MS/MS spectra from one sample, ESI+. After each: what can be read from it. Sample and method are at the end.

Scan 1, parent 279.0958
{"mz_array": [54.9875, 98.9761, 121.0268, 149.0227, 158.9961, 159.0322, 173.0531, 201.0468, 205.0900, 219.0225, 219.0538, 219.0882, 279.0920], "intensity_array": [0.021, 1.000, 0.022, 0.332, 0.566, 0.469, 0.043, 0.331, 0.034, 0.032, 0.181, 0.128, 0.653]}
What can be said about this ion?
The ion is C18H16OP+. Some main peaks are unassigned, so the spectrum may be mixed. Observed at 0.1 min.

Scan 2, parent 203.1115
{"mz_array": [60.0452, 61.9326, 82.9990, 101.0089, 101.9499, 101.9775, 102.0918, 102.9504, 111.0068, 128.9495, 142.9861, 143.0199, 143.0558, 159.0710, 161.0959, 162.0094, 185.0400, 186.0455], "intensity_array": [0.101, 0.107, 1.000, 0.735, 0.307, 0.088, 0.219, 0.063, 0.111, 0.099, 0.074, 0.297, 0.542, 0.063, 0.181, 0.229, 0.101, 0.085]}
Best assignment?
Small ions: 60.0452 C2H6NO+. Observed at 0.2 min.

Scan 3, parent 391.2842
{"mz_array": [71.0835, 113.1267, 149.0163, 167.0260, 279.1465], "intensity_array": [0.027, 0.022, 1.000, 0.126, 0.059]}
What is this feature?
Tentative composition C24H39O4+. Some main peaks are unassigned, so the spectrum may be mixed. Observed at 0.2 min.

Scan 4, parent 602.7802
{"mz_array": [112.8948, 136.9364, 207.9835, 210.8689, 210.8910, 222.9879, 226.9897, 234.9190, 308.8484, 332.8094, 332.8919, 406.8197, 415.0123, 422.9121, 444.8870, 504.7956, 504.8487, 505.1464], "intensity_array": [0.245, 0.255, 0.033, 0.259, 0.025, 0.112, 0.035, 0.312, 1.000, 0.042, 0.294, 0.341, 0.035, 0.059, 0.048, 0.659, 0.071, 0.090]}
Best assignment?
Reads as inorganic or metal-containing ion. Observed at 0.4 min.

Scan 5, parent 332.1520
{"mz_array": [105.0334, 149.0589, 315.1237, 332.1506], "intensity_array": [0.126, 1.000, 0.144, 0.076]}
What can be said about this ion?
[M+NH4]+ of C18H18O5, probably Diethylene glycol dibenzoate, O=C(OCCOCCOC(=O)c1ccccc1)c1ccccc1. Class: Benzene and substituted derivatives. Observed at 0.7 min.
Structure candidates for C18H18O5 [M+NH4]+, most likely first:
- Diethylene glycol dibenzoate, O=C(OCCOCCOC(=O)c1ccccc1)c1ccccc1 87%
- not listed 13%
Annotated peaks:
- 105.0334: C7H5O+ benzoyl
- 149.0589: C9H9O2+ (*CCOC(=O)c1ccccc1)
- 315.1237: C18H19O5+ (loss of NH3)
- 332.1506: C18H22NO5+ precursor

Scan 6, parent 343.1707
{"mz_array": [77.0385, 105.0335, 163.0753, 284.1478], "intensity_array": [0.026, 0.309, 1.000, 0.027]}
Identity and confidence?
Ranked ion formulas (unconfirmed): C24H23O2+ (score 0.28, explains 71%); C12H27N2O9+ (score 0.15, explains 71%). Observed at 1.0 min.

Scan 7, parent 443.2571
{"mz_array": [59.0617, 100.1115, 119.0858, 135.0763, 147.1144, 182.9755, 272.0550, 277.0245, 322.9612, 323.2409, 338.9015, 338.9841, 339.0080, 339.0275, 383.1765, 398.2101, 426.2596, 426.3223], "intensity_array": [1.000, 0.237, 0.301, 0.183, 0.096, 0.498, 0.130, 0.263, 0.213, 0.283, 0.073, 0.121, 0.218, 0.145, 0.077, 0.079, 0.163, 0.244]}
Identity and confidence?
Small ions: 119.0858 C9H11+, 100.1115 C6H14N+. Observed at 1.0 min.

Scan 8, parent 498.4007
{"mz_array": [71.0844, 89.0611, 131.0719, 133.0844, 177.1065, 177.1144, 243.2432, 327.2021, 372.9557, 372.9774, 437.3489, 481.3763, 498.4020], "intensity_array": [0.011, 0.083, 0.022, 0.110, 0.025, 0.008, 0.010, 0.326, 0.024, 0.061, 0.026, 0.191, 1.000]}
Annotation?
Ion C25H56NO8+, likely [M+NH4]+ of C25H52O8; structure open. Observed at 1.3 min.

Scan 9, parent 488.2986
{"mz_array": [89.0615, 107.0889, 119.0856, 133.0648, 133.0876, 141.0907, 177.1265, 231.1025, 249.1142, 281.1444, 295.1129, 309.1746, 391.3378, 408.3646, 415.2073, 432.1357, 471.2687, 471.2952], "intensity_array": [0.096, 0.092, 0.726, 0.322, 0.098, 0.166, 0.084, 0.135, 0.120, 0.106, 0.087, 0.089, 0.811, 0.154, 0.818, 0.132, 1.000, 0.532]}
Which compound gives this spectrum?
Losses from the precursor: NH3 to 471.2687. Small ions: 119.0856 C9H11+. Observed at 1.3 min.

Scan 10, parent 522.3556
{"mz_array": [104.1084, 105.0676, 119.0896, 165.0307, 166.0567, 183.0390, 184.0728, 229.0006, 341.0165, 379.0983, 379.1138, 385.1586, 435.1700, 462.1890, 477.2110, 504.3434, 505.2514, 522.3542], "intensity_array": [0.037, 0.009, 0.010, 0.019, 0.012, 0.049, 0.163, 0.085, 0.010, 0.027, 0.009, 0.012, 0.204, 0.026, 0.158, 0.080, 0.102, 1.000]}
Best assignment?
Tentative composition C26H53NO7P+. Observed at 1.8 min.

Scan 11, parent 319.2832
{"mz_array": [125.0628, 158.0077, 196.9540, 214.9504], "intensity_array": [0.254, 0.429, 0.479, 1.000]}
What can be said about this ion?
Tentative composition C18H39O4+. This ion alone may not settle the call. Observed at 1.8 min.

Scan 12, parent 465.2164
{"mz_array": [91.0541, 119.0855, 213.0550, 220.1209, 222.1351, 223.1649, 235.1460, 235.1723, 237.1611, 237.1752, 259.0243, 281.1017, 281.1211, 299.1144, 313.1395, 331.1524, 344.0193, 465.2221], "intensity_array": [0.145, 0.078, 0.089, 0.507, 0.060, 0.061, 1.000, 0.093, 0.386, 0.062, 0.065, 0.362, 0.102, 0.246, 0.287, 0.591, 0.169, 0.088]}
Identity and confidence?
Small ions: 119.0855 C9H11+, 91.0541 C7H7+. Observed at 1.9 min.

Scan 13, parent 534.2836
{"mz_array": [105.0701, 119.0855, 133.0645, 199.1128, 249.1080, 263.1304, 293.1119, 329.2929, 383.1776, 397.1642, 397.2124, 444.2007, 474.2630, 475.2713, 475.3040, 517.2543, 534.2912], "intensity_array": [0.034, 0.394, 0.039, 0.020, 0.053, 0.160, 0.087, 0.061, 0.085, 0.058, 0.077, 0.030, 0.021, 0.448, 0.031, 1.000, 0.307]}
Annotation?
Losses from the precursor: NH3 to 517.2543. Small ions: 119.0855 C9H11+. Ranked ion formulas (unconfirmed): C24H44N3O8S+ (score 0.47, explains 97%). Observed at 1.9 min.

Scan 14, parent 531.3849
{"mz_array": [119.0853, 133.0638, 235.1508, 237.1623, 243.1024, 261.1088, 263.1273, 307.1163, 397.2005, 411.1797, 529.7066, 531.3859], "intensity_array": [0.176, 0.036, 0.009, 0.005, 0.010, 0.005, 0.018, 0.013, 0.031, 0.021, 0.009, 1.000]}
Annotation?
Ion C27H56NaO8+, likely [M+Na]+ of C27H56O8; structure open. Class: Organooxygen compounds. This ion alone may not settle the call. Observed at 2.0 min.
Annotated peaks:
- 119.0853: C9H11+
- 133.0638: C9H9O+
- 531.3859: C27H56NaO8+ precursor

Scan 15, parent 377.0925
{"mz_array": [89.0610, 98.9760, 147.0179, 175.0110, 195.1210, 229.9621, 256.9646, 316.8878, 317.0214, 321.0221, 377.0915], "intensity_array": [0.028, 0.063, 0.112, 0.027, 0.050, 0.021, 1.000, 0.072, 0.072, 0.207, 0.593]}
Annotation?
Reads as iron adduct ion (FeC17H23NO5+). Observed at 2.1 min.

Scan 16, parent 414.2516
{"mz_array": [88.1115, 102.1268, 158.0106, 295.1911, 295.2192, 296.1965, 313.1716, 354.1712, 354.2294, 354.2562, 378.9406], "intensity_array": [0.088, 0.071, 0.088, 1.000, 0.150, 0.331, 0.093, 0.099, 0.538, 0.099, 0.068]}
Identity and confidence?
Losses from the precursor: C2H4O2 to 354.2294. Small ions: 102.1268 C6H16N+, 88.1115 C5H14N+. Observed at 2.3 min.

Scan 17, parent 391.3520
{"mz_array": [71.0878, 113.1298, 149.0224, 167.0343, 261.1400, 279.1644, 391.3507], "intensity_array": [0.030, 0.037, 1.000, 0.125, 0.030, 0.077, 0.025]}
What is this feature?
Tentative composition C21H47N2O4+. This ion alone may not settle the call. Observed at 2.3 min.

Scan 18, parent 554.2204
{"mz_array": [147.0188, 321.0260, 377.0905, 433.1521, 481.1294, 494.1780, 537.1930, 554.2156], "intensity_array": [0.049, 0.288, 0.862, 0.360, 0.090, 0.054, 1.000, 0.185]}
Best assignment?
Losses from the precursor: NH3 to 537.1930. Observed at 2.4 min.

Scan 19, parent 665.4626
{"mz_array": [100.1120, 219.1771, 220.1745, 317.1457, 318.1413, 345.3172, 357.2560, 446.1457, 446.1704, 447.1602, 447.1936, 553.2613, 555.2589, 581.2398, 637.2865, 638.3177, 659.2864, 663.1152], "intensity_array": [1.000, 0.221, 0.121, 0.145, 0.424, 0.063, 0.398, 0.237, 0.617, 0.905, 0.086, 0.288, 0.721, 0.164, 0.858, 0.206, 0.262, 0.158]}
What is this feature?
Small ions: 100.1120 C6H14N+. Observed at 2.6 min.

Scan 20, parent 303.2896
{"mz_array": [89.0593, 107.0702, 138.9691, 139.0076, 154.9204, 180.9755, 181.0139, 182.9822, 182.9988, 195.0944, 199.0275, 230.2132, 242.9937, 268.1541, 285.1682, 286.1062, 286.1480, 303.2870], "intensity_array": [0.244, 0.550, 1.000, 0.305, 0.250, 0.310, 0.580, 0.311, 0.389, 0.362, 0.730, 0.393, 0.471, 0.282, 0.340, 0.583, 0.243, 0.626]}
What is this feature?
Small ions: 107.0702 C4H11O3+, 89.0593 C4H9O2+. Often a marker: 89.0593 (polyethylene glycol unit); isomers are possible. Observed at 2.8 min.

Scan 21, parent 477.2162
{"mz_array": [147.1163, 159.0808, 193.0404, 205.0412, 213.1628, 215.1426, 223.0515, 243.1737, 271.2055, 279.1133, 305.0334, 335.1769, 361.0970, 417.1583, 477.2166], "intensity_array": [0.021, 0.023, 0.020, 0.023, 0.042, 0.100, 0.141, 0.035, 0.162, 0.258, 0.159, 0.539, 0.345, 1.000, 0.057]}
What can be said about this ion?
Ranked ion formulas (unconfirmed): C29H34O4P+ (score 0.68, explains 94%). The first would be C29H33O4P as [M+H]+. Under C29H34O4P+: fragment formulas: 417.1583 C26H26O3P+, 361.0970 C22H18O3P+, 305.0334 C18H10O3P+, 279.1133 C15H20O3P+, 271.2055 C19H27O+, 223.0515 C11H12O3P+, 215.1426 C15H19O+, 213.1628 C16H21+. Observed at 4.7 min.

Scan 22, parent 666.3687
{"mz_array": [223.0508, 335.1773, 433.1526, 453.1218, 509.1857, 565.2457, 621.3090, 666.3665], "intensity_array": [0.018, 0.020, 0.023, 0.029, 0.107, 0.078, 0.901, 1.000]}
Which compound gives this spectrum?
Losses from the precursor: C2H7N to 621.3090. Ranked ion formulas (unconfirmed): C31H56NO14+ (score 0.49, explains 94%). Observed at 4.8 min.

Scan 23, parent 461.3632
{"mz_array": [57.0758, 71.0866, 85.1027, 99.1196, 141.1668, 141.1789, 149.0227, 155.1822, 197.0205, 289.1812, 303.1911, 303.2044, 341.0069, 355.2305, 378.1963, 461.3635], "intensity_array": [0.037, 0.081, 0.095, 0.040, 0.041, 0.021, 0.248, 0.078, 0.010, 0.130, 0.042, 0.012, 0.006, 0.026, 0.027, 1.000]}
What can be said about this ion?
Tentative composition C29H49O4+. The call may need more than this one scan. Observed at 5.9 min.

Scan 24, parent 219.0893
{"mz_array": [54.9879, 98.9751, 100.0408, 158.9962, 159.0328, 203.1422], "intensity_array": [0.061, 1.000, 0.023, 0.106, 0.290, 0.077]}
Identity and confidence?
Reads as metal adduct ion. Observed at 6.1 min.

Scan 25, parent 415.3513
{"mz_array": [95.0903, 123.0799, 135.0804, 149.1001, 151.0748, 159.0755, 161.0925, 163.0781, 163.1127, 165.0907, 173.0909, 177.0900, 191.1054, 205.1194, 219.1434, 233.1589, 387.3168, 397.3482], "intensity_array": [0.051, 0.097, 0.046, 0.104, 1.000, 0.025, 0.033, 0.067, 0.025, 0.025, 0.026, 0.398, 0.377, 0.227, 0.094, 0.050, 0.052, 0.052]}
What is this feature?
Ranked ion formulas (unconfirmed): C23H47N2O4+ (score 0.18, explains 56%). Observed at 6.6 min.

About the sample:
Source given for the study: Homo sapiens
Project: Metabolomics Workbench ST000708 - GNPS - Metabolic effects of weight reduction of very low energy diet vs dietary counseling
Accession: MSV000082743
